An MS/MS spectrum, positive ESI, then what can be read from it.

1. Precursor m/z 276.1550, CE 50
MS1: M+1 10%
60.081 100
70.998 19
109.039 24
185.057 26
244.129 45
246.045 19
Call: Best ion formula, uncertain: C11H22N3O5+. tR 6.9 min.
Peak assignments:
- 244.129 C10H18N3O4+ loss of CH4O
- 109.039 C5H5N2O+
- 60.081 C3H10N+

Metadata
Sample origin: Homo sapiens (uninfected)
MS platform: Thermo Orbitrap Exploris 240
Sample: time: 8 h; treatment: vehicle (DMSO); material: red blood cells; health: uninfected; chromatography: HILIC; Atlantis Premier BEH Z-HILIC (100 x 2.1mm, 1.7um)
Project: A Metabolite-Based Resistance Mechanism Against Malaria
